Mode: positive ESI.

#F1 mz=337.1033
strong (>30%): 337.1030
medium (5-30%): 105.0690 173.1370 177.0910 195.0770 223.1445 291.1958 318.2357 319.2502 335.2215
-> Best ion formula, uncertain: C18H18NaO5+. Another ion of the same compound would help confirm this. Retention 6.0 min.

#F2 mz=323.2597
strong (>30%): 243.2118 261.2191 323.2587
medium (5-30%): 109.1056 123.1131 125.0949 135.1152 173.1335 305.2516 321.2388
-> Best ion formula, uncertain: C20H35O3+. Retention 6.0 min.

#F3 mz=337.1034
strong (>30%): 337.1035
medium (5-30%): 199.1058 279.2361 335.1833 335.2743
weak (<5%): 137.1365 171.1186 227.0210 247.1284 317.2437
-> Composition C18H18NaO5+; not identified further. Another ion of the same compound would help confirm this. Retention 6.0 min.

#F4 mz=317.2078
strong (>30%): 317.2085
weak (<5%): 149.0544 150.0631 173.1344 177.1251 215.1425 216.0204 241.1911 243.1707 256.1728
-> Best ion formula, uncertain: C20H29O3+. This scan alone may not settle the call. Retention 6.1 min.

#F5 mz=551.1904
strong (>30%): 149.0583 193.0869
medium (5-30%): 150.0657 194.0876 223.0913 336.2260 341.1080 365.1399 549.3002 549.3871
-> Likely formula C30H30O10 ([M+H]+, ion C30H31O10+). Likely class: Benzene and substituted derivatives. This scan alone may not settle the call. Retention 6.1 min.
Possible structures for C30H30O10 [M+H]+ (probability): 0.19 O=C(OCCOCCOC(=O)c1ccccc1C(=O)OCCOCCOC(=O)c1ccccc1)c1ccccc1 (in silico); 0.81 something else
Fragment ions: 365.1399 C22H21O5+; 193.0869 C11H13O3+; 149.0583 C9H9O2+

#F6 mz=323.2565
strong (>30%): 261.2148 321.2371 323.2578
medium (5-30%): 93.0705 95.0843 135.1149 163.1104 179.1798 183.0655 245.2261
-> Composition C20H35O3+; not identified further. This scan alone may not settle the call. Retention 6.1 min.

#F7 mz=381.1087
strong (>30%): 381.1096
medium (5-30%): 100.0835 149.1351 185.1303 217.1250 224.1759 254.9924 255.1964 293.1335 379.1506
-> Best ion formula, uncertain: C20H22KO5+. Another ion of the same compound would help confirm this. Retention 6.1 min.

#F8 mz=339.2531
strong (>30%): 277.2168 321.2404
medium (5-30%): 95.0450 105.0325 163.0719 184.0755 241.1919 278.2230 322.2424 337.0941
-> Likely formula C20H34O4 ([M+H]+, ion C20H35O4+). Retention 6.2 min.
Possible structures for C20H34O4 [M+H]+ (probability): 0.04 CCCCCCCCC(C)(O)CCc1oc(OC)c(C)c(=O)c1C; 0.03 3-(1-hydroxybutylidene)-6-undecyloxane-2,4-dione, CCCCCCCCCCCC1CC(=O)C(=C(O)CCC)C(=O)O1; 0.03 3-(1-hydroxydodecylidene)-6-propyloxane-2,4-dione, CCCCCCCCCCCC(O)=C1C(=O)CC(CCC)OC1=O; 0.90 something else
Fragment ions: 321.2404 C20H33O3+ (loss of H2O); 277.2168 C18H29O2+ (loss of C2H6O2); 105.0325 C7H5O+

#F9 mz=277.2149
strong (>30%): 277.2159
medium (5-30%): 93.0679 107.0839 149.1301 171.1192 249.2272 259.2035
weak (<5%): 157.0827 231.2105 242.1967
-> Composition C18H29O2+; not identified further. Retention 6.2 min.

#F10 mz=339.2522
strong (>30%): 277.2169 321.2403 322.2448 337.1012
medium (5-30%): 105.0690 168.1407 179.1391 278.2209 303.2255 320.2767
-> Likely formula C20H34O4 ([M+H]+, ion C20H35O4+). Retention 6.2 min.

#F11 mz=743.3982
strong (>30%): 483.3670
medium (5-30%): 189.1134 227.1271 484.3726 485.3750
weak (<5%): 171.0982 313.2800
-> A weak lead: PI 25:1;O2, C34H63O15P, [M+H]+. Retention 6.2 min.
Fragment ions: 483.3670 C28H51O6+; 227.1271 C12H19O4+; 189.1134 C9H17O4+

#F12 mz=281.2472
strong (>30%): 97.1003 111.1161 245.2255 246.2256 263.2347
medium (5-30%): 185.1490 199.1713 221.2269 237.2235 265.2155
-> Composition C18H33O2+; not identified further. Retention 6.3 min.
Fragment ions: 265.2155 C17H29O2+ (loss of CH4); 263.2347 C18H31O+ (loss of H2O); 245.2255 C18H29+ (loss of 2 H2O); 221.2269 C16H29+ (loss of C2H4O2); 111.1161 C8H15+; 97.1003 C7H13+

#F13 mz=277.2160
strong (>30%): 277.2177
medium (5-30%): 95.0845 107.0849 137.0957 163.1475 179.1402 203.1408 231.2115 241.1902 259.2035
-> Composition C18H29O2+; not identified further. Retention 6.3 min.

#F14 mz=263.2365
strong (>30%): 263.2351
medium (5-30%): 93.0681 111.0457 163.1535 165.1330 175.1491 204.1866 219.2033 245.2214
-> Composition C18H31O+; not identified further. This scan alone may not settle the call. Retention 6.3 min.

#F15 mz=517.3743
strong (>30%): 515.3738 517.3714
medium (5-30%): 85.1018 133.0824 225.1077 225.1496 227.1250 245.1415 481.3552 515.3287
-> Losses from the precursor: 2 H2O to 481.3552. Small ions: 85.1018 C6H13+. Formula: undetermined. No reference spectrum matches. Retention 6.3 min.

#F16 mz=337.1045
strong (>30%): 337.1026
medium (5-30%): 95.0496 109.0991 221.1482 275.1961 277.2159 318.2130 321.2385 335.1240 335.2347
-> Composition C18H18NaO5+; not identified further. Another ion of the same compound would help confirm this. Retention 6.3 min.

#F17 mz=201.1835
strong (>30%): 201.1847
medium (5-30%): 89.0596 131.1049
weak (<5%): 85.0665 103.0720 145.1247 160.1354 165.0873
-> Likely formula C12H24O2 ([M+H]+, ion C12H25O2+). Retention 6.3 min.

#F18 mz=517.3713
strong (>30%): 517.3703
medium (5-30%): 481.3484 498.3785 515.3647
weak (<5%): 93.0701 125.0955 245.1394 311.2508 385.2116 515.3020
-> Best ion formula, uncertain: C26H54NaO8+. Another ion of the same compound would help confirm this. Retention 6.3 min.

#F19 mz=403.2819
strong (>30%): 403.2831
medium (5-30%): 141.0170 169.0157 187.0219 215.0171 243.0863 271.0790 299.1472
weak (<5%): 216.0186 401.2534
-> Formula: undetermined. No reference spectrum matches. Retention 6.3 min.

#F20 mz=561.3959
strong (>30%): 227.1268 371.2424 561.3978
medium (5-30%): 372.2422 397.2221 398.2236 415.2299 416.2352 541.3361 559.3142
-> Best ion formula, uncertain: C28H58NaO9+. Another ion of the same compound would help confirm this. Retention 6.3 min.

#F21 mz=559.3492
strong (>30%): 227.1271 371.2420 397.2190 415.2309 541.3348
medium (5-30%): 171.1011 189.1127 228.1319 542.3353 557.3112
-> Best ion formula, uncertain: C29H51O10+. Retention 6.4 min.
Fragment ions: 541.3348 C29H49O9+ (loss of H2O); 415.2309 C21H35O8+; 397.2190 C21H33O7+; 371.2420 C20H35O6+; 227.1271 C12H19O4+; 189.1127 C9H17O4+; 171.1011 C9H15O3+

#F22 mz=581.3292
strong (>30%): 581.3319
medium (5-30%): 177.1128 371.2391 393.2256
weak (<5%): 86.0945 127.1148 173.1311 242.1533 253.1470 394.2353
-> Formula: undetermined. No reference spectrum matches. Retention 6.4 min.

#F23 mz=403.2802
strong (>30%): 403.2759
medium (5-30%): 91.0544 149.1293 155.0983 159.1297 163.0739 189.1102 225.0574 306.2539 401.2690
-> Small ions: 91.0544 C7H7+. Often a marker: 91.0544 (benzyl or tropylium); isomers are possible. Formula: undetermined. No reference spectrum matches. Retention 6.4 min.

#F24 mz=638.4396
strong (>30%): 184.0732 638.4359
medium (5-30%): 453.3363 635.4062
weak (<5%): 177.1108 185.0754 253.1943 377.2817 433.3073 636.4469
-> A weak lead: PS O-26:0, C32H64NO9P, [M+H]+. Retention 6.4 min.
Fragment ions: 638.4359 C32H65NO9P+ precursor; 453.3363 C23H50O6P+; 184.0732 C5H15NO4P+

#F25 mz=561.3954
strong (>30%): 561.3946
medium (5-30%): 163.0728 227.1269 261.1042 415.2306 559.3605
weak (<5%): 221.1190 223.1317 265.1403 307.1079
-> Composition C28H58NaO9+; not identified further. Another ion of the same compound would help confirm this. Retention 6.4 min.

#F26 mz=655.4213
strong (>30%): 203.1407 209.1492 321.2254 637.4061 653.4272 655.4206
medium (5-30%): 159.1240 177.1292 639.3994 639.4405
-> Formula: undetermined. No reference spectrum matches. Retention 6.4 min.

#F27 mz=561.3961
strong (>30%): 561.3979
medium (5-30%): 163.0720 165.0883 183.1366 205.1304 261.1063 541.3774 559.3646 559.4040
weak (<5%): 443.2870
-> Best ion formula, uncertain: C28H58NaO9+. Another ion of the same compound would help confirm this. Retention 6.4 min.

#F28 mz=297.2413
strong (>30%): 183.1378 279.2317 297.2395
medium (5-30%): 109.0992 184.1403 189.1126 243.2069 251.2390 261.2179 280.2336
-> Likely formula C18H32O3 ([M+H]+, ion C18H33O3+). Retention 6.4 min.
Fragment ions: 279.2317 C18H31O2+ (loss of H2O); 183.1378 C11H19O2+

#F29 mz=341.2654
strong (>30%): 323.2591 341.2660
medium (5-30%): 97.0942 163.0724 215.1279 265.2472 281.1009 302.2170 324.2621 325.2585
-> Best ion formula, uncertain: C20H37O4+. This scan alone may not settle the call. Retention 6.4 min.

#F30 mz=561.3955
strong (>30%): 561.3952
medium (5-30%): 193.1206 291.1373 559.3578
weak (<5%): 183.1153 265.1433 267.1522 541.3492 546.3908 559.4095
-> Composition C28H58NaO9+; not identified further. Another ion of the same compound would help confirm this. Retention 6.5 min.

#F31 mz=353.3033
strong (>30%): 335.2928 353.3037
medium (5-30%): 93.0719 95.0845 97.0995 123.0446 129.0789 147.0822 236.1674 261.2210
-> Best ion formula, uncertain: C22H41O3+. Retention 6.5 min.

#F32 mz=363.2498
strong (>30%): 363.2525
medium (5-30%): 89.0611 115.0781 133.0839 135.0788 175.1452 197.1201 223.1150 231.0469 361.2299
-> Best ion formula, uncertain: C20H36NaO4+. This scan alone may not settle the call. Retention 6.5 min.

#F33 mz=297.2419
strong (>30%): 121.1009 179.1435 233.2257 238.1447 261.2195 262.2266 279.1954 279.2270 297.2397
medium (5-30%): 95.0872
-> Composition C18H33O3+; not identified further. Retention 6.5 min.

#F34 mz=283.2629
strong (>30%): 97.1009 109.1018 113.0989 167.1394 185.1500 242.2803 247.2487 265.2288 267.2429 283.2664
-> Small ions: 109.1018 C8H13+, 97.1009 C7H13+. Formula: undetermined. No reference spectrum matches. Retention 6.6 min.

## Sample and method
MS platform: maXis
Run details: run type: blank
Title: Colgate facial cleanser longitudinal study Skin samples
